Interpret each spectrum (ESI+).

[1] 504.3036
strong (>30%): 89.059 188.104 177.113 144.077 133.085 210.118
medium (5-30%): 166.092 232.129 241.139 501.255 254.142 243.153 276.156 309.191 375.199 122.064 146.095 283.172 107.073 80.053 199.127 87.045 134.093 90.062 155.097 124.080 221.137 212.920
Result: Ion formula probably C21H46NO12+. A better scan would help confirm this. (p = 0.78). Eluted at 3.8 min.
Peak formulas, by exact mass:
  89.059 C4H9O2+
  107.073 C7H9N+•
  133.085 C6H13O3+
  221.137 C10H21O5+
  309.191 C14H29O7+
  375.199 C18H31O8+

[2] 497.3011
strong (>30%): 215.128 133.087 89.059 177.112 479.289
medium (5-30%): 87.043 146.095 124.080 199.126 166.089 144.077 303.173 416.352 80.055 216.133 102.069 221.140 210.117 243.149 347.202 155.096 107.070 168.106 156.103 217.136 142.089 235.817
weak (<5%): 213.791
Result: Losses from the precursor: H2O to 479.289. Fragments with one fitting formula: 133.087 C6H13O3+, 107.070 C4H11O3+, 89.059 C4H9O2+, 87.043 C4H7O2+. Eluted at 3.8 min.

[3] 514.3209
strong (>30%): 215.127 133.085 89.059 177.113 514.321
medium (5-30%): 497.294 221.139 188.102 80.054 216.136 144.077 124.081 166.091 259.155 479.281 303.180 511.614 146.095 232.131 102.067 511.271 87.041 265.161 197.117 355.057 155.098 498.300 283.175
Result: Likely formula C23H44O11 ([M+NH4]+, ion C23H48NO11+). (p = 0.89). Eluted at 3.8 min.
Peak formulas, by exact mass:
  89.059 C4H9O2+
  133.085 C6H13O3+
  177.113 C8H17O4+
  197.117 C11H17O3+
  215.127 C11H19O4+
  221.139 C10H21O5+
  259.155 C16H21NO2+•
  283.175 C12H27O7+
  479.281 C23H43O10+ (loss of H2O + NH3)
  497.294 C23H45O11+ (loss of NH3)
  514.321 precursor
Candidates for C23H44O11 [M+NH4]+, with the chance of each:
  O=C(O)CCCCCCCC(=O)OCCOCCOCCOCCOCCOCCOCCO (in silico): 18%
  none of these: 82%

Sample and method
Source: Homo sapiens
MS platform: maXis impact HD
Method: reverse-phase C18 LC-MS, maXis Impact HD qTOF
Material: stool (fecal swab)
Extract: 90% ethanol-water
Data set: American Gut Phase 1 - Metabolomics
